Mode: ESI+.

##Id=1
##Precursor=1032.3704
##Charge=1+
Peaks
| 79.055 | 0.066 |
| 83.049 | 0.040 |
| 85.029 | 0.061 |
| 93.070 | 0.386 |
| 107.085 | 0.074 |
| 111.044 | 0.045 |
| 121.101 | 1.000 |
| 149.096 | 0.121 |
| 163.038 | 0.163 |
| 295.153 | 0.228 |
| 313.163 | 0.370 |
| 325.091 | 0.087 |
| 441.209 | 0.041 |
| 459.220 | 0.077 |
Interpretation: Low-mass fragments fit 121.101 C9H13+, 107.085 C8H11+, 93.070 C7H9+, 85.029 C4H5O2+, 79.055 C6H7+. Elutes at 126 s.

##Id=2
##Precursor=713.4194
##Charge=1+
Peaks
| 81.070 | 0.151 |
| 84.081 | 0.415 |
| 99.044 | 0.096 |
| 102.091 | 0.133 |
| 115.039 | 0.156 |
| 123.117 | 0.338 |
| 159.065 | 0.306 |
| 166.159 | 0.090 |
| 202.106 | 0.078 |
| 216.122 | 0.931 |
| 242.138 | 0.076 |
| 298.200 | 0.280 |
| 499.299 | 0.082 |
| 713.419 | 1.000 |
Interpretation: Fragments: 216.122 C10H18NO4+, 84.081 C5H10N+. Best ion formula, uncertain: C36H61N2O12+. (p = 0.67). Elutes at 96 s.

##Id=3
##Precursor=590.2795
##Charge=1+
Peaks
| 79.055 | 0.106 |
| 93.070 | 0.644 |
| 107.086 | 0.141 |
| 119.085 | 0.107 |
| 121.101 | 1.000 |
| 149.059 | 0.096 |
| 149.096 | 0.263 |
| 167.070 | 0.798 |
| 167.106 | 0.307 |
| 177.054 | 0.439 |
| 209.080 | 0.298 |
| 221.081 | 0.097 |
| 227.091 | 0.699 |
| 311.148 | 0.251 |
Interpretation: Main product ions: 227.091 C11H15O5+, 167.070 C9H11O3+, 121.101 C9H13+, 93.070 C7H9+. C27H44NO13+; most likely C27H40O13 as [M+NH4]+. No structure assigned. (p = 0.76). Elutes at 93 s.
Structure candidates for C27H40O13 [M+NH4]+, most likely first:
0.15 COC(=O)C1=COC(OC2OC(CO)C(O)C(O)C2O)C2C(C)CC(OC(=O)C(C)=CCCC(C)=CCO)C12O
0.11 C=CC(C)(O)CCC=C(C)C(=O)OCC1OC(OCC(O)C(O)c2cc(OC)c(O)c(OC)c2)C(O)C(O)C1O
0.74 not listed

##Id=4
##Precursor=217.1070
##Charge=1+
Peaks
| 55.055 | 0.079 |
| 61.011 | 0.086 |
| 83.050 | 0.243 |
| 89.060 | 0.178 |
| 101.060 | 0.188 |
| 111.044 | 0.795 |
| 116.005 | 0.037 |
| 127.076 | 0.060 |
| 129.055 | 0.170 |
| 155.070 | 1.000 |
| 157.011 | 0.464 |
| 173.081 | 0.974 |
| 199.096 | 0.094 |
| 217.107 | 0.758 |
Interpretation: Peaks explained: 173.081 C8H13O4+, 155.070 C8H11O3+. Best ion formula, uncertain: C10H17O5+. (p = 0.78). Elutes at 89 s.

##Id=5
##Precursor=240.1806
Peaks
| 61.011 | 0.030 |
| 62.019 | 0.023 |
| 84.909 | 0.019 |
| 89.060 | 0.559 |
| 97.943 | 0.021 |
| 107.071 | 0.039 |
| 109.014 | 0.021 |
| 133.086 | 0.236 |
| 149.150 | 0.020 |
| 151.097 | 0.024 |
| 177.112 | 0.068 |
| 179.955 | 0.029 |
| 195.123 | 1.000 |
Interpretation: Peaks explained: 195.123 C8H19O5+, 177.112 C8H17O4+, 89.060 C4H9O2+. Likely 3,6,9,12-Tetraoxatetradecan-1-ol, CCOCCOCCOCCOCCO (C10H22O5, [M+NH4]+). Likely class: Organooxygen compounds. (p = 0.72). Elutes at 35 s.
Structure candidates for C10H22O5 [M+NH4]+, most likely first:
0.72 3,6,9,12-Tetraoxatetradecan-1-ol, CCOCCOCCOCCOCCO
0.28 not listed

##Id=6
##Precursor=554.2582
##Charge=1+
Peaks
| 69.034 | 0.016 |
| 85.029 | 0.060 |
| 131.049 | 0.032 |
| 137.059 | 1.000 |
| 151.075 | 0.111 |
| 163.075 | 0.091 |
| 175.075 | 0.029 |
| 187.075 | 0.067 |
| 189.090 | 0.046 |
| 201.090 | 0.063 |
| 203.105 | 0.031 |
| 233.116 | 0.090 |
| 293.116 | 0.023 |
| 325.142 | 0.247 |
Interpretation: C27H40NO11+; most likely C27H36O11 as [M+NH4]+. No structure assigned. (p = 0.84). Elutes at 128 s.

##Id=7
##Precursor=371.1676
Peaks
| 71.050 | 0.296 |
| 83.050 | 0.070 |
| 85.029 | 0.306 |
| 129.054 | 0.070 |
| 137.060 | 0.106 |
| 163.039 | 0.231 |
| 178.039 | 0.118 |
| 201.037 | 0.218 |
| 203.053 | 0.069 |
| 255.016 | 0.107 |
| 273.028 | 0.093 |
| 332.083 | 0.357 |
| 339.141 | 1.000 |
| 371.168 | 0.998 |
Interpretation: Fragments: 339.141 C15H24NaO7+, 163.039 C9H7O3+, 85.029 C4H5O2+, 71.050 C4H7O+. Best ion formula, uncertain: C16H28NaO8+. (p = 0.55). Elutes at 91 s.

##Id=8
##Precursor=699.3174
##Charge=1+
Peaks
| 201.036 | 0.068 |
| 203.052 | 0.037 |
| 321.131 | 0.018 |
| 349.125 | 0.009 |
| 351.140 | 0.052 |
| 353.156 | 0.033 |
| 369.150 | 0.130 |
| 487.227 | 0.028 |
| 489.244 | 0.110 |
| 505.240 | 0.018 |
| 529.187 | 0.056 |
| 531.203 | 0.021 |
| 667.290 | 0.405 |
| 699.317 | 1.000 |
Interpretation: Ranked ion formulas (unconfirmed): C29H51N2O17+ (score 0.26, explains 98%). Losses from the precursor: CH4O to 667.290. Elutes at 131 s.

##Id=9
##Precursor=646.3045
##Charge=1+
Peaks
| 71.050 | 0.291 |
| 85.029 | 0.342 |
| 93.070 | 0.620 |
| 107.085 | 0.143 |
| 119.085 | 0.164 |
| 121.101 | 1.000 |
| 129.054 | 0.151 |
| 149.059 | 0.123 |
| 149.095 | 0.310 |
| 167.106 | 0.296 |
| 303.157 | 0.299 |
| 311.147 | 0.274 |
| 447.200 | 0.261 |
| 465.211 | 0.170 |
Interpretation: Fragment formulas: 121.101 C9H13+, 93.070 C7H9+. Best ion formula, uncertain: C30H48NO14+. (p = 0.55). Elutes at 123 s.

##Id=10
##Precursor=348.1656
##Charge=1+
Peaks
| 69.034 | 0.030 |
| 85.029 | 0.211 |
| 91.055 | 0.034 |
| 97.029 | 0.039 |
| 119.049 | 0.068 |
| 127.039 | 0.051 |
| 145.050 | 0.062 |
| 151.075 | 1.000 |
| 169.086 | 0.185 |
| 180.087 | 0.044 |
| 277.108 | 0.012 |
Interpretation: Main product ions: 169.086 C9H13O3+, 151.075 C9H11O2+, 85.029 C4H5O2+. Likely COc1cc(CCO)ccc1OC1OC(CO)C(O)C(O)C1O or a close isomer (C15H22O8, [M+NH4]+). (p = 0.80). Elutes at 44 s.
Structure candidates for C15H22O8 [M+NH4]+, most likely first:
0.12 COc1cc(CCO)ccc1OC1OC(CO)C(O)C(O)C1O
0.08 COc1cc(CCOC2OC(CO)C(O)C(O)C2O)ccc1O
0.03 COc1ccc(CCO)cc1OC1OC(CO)C(O)C(O)C1O (in silico)
0.77 not listed

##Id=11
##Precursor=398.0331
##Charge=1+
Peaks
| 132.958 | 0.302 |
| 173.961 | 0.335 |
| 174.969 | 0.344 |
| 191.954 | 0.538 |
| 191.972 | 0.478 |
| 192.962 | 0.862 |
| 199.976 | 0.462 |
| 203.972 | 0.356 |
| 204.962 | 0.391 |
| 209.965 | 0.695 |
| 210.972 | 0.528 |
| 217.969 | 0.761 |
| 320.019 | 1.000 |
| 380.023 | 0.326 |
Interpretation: Ranked ion formulas (unconfirmed): C11H18N3O7P2S+ (score 0.09, explains 100%); C14H17NNaO7S2+ (score 0.08, explains 100%). Losses from the precursor: H2O to 380.023, C6H12O6 to 217.969. Elutes at 24 s.

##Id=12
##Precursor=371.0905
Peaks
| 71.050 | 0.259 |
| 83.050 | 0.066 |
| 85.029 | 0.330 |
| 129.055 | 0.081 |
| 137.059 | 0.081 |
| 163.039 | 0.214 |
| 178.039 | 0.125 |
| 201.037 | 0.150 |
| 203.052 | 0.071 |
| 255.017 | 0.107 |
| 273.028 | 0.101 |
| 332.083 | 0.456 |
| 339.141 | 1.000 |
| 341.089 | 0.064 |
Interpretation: Low-mass fragments fit 85.029 C4H5O2+, 83.050 C5H7O+, 71.050 C4H7O+. Elutes at 91 s.

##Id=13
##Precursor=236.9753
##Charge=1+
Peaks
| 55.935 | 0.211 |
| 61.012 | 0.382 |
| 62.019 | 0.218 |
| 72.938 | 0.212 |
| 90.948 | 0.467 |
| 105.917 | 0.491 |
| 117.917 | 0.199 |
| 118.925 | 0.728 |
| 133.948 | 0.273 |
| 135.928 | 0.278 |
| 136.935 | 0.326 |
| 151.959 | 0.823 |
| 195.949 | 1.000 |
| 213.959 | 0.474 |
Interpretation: Likely inorganic or metal-containing ion. (p = 0.80). Elutes at 88 s.

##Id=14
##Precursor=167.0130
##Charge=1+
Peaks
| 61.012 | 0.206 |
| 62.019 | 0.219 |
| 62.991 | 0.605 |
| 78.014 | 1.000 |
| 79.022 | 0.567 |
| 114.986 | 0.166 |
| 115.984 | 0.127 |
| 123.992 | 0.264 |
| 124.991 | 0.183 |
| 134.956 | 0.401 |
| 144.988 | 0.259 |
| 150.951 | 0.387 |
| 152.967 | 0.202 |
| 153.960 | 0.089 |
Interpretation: Likely inorganic or metal-containing ion. This scan alone may not settle the call. (p = 0.71). Elutes at 15 s.

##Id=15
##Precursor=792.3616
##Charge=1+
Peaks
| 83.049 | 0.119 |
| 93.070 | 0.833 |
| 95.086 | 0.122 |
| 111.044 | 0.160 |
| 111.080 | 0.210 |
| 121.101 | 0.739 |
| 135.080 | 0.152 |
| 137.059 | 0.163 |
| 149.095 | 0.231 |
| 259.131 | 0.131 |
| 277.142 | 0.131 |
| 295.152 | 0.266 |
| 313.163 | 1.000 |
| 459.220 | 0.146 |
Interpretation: Low-mass fragments fit 121.101 C9H13+, 95.086 C7H11+, 93.070 C7H9+. Elutes at 119 s.

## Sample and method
Source: Ichnocarpus frutescens
Mass spectrometer: Q Exactive
Study design: A toy ecometabolomics dataset of leaf extracts from many tropical plant species, each species sampled once or twice. It was built for a workshop on synthesising plant metabolomics with biodiversity and ecology. There is no treatment contrast.
Method: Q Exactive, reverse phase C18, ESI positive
Material: leaves
Extract: ethyl acetate (100%)
Dataset: sdiv ecometabolomics toydataset
Keywords: ecometabolomics
MassIVE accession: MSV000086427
